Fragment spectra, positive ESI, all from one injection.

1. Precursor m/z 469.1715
93.0704[7] C7H9+
97.0290[4] C5H5O2+
107.0859[13] C8H11+
109.1016[27] C8H13+
119.0858[7] C9H11+
121.1015[3]
125.0236[28] C6H5O3+
125.0599[4] C7H9O2+
127.0393[3]
137.0962[39] C9H13O+
143.0340[100] C6H7O4+
147.0805[10]
163.0754[3]
165.0912[72]
183.1017[7] C10H15O3+
309.1336[5] C16H21O6+
Likely formula C22H28O11 ([M+H]+, ion C22H29O11+). Observed at 4.9 min.

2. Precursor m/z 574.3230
79.0549[7] C6H7+
81.0704[7] C6H9+
91.0546[11] C7H7+
93.0704[35] C7H9+
97.0290[9] C5H5O2+
107.0859[24] C8H11+
109.0652[15] C7H9O+
109.1015[17] C8H13+
119.0858[21] C9H11+
121.1015[75]
131.0858[16] C10H11+
137.0962[38] C9H13O+
139.1118[10] C9H15O+
149.0962[100]
165.0912[25]
167.1068[86]
183.1019[7] C10H15O3+
185.1175[70] C10H17O3+
195.1021[10] C11H15O3+
309.1339[5] C16H21O6+
327.1451[8] C16H23O7+
333.2056[9] C20H29O4+
Likely formula C28H44O11 ([M+NH4]+, ion C28H48NO11+). Observed at 4.9 min.

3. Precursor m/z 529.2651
79.0549[6] C6H7+
81.0705[8] C6H9+
91.0548[11] C7H7+
93.0704[28] C7H9+
95.0861[5] C7H11+
97.0290[10] C5H5O2+
107.0860[21] C8H11+
109.0652[8] C7H9O+
109.1016[18] C8H13+
119.0859[15] C9H11+
121.1015[82]
123.1171[8] C9H15+
131.0858[17] C10H11+
137.0963[26] C9H13O+
139.0757[4] C8H11O2+
139.1119[5] C9H15O+
149.0963[100]
165.0912[30]
167.1068[37]
185.1176[6] C10H17O3+
195.1018[9] C11H15O3+
327.1438[6] C16H23O7+
Likely formula C26H40O11 ([M+H]+, ion C26H41O11+). Observed at 4.9 min.

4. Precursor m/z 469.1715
93.0704[7] C7H9+
97.0289[4]
107.0860[13] C8H11+
109.1015[25] C8H13+
119.0858[8] C9H11+
121.1015[4]
125.0236[25] C6H5O3+
125.0598[4] C7H9O2+
127.0392[4]
137.0962[36] C9H13O+
143.0340[100] C6H7O4+
147.0805[9]
149.0962[3]
163.0754[4]
165.0912[73]
183.1018[8] C10H15O3+
309.1333[5] C16H21O6+
367.1362[5]
Likely formula C22H28O11 ([M+H]+, ion C22H29O11+). Observed at 4.9 min.

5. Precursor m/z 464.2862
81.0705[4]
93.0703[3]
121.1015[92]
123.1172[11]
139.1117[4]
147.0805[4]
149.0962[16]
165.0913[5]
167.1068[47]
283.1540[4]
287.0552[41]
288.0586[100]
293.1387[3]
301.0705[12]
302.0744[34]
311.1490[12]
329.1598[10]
Low-mass fragments fit 123.1172 C9H15+. Observed at 4.9 min.

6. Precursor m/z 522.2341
81.0705[11] C6H9+
93.0705[9] C7H9+
95.0861[8] C7H11+
107.0860[10] C8H11+
121.1015[100]
123.1171[20] C9H15+
125.0600[8] C7H9O2+
130.0653[19] C9H8N+
132.0810[13] C9H10N+
139.1118[7] C9H15O+
147.0442[6] C9H7O2+
148.0759[6] C9H10NO+
149.0963[32]
158.0601[8] C10H8NO+
167.1068[19]
176.0708[63] C10H10NO2+
178.0864[19] C10H12NO2+
194.0814[30] C10H12NO3+
284.0921[11] C16H14NO4+
324.1600[5] C20H22NO3+
342.1705[15] C20H24NO4+
504.2221[6] C26H34NO9+
Best ion formula, uncertain: C26H36NO10+. Observed at 4.9 min.

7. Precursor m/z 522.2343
81.0705[10] C6H9+
93.0704[6] C7H9+
95.0862[6] C7H11+
99.0445[11] C5H7O2+
107.0860[8] C8H11+
121.1015[100]
123.1172[17] C9H15+
125.0600[6] C7H9O2+
130.0654[18] C9H8N+
132.0810[13] C9H10N+
139.1119[8] C9H15O+
147.0443[16] C9H7O2+
148.0476[7]
148.0759[6] C9H10NO+
149.0963[29]
158.0602[7] C10H8NO+
167.1069[20]
176.0708[57] C10H10NO2+
178.0863[15] C10H12NO2+
194.0814[27] C10H12NO3+
284.0921[8] C16H14NO4+
342.1705[17] C20H24NO4+
Best ion formula, uncertain: C26H36NO10+. Observed at 4.9 min.

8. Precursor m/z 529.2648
81.0705[11] C6H9+
91.0548[9] C7H7+
93.0704[31] C7H9+
97.0290[11] C5H5O2+
107.0858[25] C8H11+
109.0652[8] C7H9O+
109.1016[21] C8H13+
119.0858[18] C9H11+
121.1015[100]
123.1174[9] C9H15+
131.0859[16] C10H11+
137.0963[30] C9H13O+
139.1117[5] C9H15O+
147.0807[8]
149.0963[100]
165.0910[38]
167.1068[50]
185.1172[7] C10H17O3+
195.1021[7] C11H15O3+
363.1052[28]
427.1566[8]
465.1719[11]
Likely formula C26H40O11 ([M+H]+, ion C26H41O11+). Observed at 5.0 min.

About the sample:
Organism or sample type: Penstemon hirsutus
Mass spectrometer: Orbitrap Fusion
Material: leaf
Setting: botanical garden, adult live plants
Dataset: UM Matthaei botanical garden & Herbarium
